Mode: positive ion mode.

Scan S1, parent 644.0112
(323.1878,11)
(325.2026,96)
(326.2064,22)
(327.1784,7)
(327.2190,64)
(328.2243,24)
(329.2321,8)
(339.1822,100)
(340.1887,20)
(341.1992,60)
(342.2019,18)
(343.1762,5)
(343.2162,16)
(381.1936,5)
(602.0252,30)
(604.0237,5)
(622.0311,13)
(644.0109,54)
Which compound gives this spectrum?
Reads as inorganic or metal-containing ion. A better scan would help confirm this. Estimated probability 0.78. Eluted at 0.1 min.

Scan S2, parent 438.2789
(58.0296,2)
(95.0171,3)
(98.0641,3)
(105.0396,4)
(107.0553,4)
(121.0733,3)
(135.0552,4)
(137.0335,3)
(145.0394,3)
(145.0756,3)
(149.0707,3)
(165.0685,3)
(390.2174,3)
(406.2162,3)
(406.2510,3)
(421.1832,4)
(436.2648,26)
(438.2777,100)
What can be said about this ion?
Losses from the precursor: CH4O to 406.2510. Fragments with one fitting formula: 145.0756 C9H9N2+. No formula scored well. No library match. Eluted at 0.4 min.

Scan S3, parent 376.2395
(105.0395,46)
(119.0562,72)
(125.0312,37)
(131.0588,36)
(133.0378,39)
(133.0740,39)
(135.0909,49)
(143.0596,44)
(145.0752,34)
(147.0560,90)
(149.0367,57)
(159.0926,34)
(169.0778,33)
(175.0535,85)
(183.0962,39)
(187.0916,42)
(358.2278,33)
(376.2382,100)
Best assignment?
Losses from the precursor: H2O to 358.2278. No formula scored well. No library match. Eluted at 0.4 min.

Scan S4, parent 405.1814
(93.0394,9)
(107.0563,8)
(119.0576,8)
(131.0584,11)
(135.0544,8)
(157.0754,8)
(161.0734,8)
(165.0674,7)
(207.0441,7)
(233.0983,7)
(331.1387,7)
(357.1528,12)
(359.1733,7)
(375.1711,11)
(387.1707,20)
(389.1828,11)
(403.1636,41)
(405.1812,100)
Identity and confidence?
Best ion formula, uncertain: C24H25N2O4+. Eluted at 0.5 min.

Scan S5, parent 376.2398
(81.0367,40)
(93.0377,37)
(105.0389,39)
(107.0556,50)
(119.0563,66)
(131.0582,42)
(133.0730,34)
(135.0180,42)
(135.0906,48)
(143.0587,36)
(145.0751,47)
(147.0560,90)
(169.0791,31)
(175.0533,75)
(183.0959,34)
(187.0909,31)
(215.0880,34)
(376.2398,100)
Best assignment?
No formula scored well. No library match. Eluted at 0.5 min.

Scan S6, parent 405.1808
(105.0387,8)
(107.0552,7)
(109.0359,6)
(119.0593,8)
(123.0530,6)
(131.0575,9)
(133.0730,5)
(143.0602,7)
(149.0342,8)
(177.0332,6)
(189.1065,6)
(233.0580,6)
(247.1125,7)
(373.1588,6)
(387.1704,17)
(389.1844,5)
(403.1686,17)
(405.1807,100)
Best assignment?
Best ion formula, uncertain: C24H25N2O4+. A better scan would help confirm this. Eluted at 0.5 min.

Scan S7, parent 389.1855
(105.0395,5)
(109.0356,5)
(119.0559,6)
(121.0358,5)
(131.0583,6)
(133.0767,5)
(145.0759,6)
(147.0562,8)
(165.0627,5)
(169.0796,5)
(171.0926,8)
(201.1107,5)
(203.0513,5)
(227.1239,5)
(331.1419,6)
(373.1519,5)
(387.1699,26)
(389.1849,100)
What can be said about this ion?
Fragments with one fitting formula: 145.0759 C9H9N2+. No formula scored well. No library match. Eluted at 0.5 min.

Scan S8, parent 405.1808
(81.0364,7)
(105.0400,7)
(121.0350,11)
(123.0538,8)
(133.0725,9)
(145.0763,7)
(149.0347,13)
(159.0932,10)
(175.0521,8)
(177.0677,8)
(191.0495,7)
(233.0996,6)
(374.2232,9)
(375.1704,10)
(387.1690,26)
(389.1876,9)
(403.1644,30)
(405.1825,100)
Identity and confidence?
Best ion formula, uncertain: C24H25N2O4+. A better scan would help confirm this. Eluted at 0.5 min.

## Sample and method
Source: Sarcophyton glaucum
Mass spectrometer: maXis
Sample metadata: strain: S. glaucum clade D; latitude and longitude as deposited: 7.54 N, 134.47 E; material: soft coral crude extract; setting: West Channel; extract: dichloromethane-methanol (1:1); method: C18 reverse phase, ESI positive, maXis
Title: Sarcophyton coral samples from Palau
